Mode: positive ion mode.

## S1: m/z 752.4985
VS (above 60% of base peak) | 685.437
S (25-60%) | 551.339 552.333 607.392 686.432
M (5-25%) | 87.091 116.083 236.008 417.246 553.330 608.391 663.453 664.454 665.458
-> Small ions: 87.091 C4H11N2+. Retention time: 784 s.

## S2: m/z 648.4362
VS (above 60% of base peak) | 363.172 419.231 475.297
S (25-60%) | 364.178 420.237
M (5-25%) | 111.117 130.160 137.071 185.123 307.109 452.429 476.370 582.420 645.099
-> Small ions: 130.160 C8H20N+, 111.117 C8H15+. Retention time: 624 s.

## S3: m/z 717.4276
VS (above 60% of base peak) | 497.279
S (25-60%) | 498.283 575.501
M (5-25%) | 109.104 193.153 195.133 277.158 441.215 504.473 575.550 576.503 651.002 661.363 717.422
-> Precursor loses C4H8 to 661.363. Retention time: 676 s.

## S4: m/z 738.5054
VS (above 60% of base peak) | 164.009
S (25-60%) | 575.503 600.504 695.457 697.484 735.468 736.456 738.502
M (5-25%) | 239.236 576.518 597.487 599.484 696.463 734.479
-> Ion formula probably C39H74NNaO8P+. This scan alone may not settle the call. Retention time: 796 s.

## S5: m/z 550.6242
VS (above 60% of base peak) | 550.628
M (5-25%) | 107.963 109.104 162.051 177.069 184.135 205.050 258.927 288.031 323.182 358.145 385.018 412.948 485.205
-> Ion formula probably C38H80N+. This scan alone may not settle the call. Retention time: 750 s.

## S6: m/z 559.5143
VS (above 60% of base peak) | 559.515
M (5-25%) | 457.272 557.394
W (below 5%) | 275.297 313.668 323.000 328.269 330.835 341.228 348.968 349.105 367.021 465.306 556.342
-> Ion formula probably C34H68N2NaO2+. Another ion of the same compound would help confirm this. Retention time: 634 s.

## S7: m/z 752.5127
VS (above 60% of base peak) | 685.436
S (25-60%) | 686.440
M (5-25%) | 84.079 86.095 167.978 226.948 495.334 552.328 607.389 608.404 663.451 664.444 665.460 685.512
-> Ion formula probably C40H76NNaO8P+. Another ion of the same compound would help confirm this. Some main peaks are unassigned, so the spectrum may be mixed. Retention time: 789 s.

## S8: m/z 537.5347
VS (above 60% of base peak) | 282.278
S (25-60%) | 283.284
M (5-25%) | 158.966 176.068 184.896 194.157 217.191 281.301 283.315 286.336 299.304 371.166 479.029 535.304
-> Ion formula probably C34H69N2O2+. Some main peaks are unassigned, so the spectrum may be mixed. Retention time: 662 s.

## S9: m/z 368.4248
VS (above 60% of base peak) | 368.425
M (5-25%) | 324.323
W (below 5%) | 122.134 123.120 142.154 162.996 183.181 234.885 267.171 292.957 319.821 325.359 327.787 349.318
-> Ion formula probably C25H54N+. This scan alone may not settle the call. Retention time: 743 s.

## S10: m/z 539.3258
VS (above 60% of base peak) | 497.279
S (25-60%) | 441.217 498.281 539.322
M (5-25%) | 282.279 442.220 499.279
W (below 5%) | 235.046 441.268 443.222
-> Likely formula C31H49O4P ([M+Na]+, ion C31H49NaO4P+). Class: Organic phosphoric acids and derivatives. Another ion of the same compound would help confirm this. Confidence 0.88. Retention time: 624 s.
Peak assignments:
441.217 C24H35NaO4P+
497.279 C28H43NaO4P+
539.322 precursor

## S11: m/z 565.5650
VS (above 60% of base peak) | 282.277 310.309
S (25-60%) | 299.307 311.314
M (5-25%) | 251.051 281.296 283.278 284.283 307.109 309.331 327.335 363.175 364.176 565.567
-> Ion formula probably C36H73N2O2+. Confidence 0.58. Retention time: 628 s.
Peak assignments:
281.296 C18H37N2+
282.277 C18H36NO+
299.307 C18H39N2O+
310.309 C20H40NO+
327.335 C20H43N2O+
565.567 precursor
Candidates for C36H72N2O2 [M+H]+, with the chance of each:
N-[2-(hexadecanoylamino)ethyl]octadecanamide, CCCCCCCCCCCCCCCCCC(=O)NCCNC(=O)CCCCCCCCCCCCCCC 0.29
N-[4-(hexadecanoylamino)butyl]hexadecanamide, CCCCCCCCCCCCCCCC(=O)NCCCCNC(=O)CCCCCCCCCCCCCCC 0.09
none of these 0.62

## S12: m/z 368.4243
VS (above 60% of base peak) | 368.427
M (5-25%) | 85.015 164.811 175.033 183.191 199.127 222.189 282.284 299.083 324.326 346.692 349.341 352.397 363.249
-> Ion formula probably C25H54N+. This scan alone may not settle the call. Retention time: 648 s.

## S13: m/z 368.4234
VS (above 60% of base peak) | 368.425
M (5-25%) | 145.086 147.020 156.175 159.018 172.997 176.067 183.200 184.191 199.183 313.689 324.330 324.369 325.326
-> Ion formula probably C25H54N+. This scan alone may not settle the call. Retention time: 774 s.

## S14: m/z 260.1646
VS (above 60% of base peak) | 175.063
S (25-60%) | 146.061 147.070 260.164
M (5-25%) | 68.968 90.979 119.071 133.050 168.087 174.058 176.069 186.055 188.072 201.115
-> [M+H]+ of C16H21NO2; probably 2-heptyl-3-hydroxy-4(1H)-Quinolone, CCCCCCCc1nc2ccccc2c(O)c1O or a near isomer. Confidence 0.75. Retention time: 739 s.
Peak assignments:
146.061 C9H8NO+
188.072 C11H10NO2+
Candidates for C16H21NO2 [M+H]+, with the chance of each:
2-heptyl-3-hydroxy-4(1H)-Quinolone, CCCCCCCc1nc2ccccc2c(O)c1O 0.43
none of these 0.57

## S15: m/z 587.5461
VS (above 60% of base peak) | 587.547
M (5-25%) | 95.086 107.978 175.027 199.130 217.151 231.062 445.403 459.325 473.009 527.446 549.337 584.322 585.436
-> Ion formula probably C36H72N2NaO2+. Another ion of the same compound would help confirm this. Some main peaks are unassigned, so the spectrum may be mixed. Retention time: 623 s.

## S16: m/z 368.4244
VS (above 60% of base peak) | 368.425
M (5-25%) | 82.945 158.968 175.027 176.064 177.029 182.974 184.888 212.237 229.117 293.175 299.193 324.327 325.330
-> Ion formula probably C25H54N+. Retention time: 709 s.

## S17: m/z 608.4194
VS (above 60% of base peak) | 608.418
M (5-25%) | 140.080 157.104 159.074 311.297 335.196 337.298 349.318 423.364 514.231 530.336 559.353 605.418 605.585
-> Ion formula probably C38H55N3NaO2+. Another ion of the same compound would help confirm this. Retention time: 704 s.

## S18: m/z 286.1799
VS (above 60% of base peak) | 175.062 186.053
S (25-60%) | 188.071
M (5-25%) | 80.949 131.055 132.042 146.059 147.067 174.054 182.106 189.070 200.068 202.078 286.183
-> Likely formula C18H23NO2 ([M+H]+, ion C18H24NO2+). Confidence 0.82. Retention time: 667 s.
Peak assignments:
146.059 C9H8NO+
174.054 C10H8NO2+
186.053 C11H8NO2+
188.071 C11H10NO2+
200.068 C12H10NO2+
Candidates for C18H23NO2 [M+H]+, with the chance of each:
1-hydroxy-2-(non-1-en-1-yl)quinolin-4-one, CCCCCCCC=Cc1cc(=O)c2ccccc2n1O 0.20
none of these 0.80

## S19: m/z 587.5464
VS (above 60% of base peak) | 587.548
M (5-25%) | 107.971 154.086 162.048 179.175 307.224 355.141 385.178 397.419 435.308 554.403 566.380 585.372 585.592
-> Ion formula probably C36H72N2NaO2+. Another ion of the same compound would help confirm this. Some main peaks are unassigned, so the spectrum may be mixed. Retention time: 654 s.

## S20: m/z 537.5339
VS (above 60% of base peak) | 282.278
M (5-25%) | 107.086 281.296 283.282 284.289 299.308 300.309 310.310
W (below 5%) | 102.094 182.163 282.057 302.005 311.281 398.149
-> Likely formula C34H68N2O2 ([M+H]+, ion C34H69N2O2+). This scan alone may not settle the call. Confidence 0.72. Retention time: 631 s.
Peak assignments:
107.086 C8H11+
281.296 C18H37N2+
282.278 C18H36NO+
310.310 C20H40NO+
Candidates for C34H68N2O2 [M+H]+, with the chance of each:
N-[2-(hexadecanoylamino)ethyl]hexadecanamide, CCCCCCCCCCCCCCCC(=O)NCCNC(=O)CCCCCCCCCCCCCCC 0.15
none of these 0.85

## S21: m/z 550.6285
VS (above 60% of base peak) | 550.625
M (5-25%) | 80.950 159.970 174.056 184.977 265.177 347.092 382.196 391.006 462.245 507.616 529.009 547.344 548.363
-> Ion formula probably C38H80N+. Retention time: 686 s.

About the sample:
Organism listed for the study: Homo sapiens
Acquired on: maXis
Preparation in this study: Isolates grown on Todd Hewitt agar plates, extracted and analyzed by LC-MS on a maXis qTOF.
Medium: Todd Hewitt agar
Material: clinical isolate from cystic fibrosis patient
Data set: CF Strains Todd Hewitt Agar
Tags: Cystic fibrosis, bacterial isolates
Accession: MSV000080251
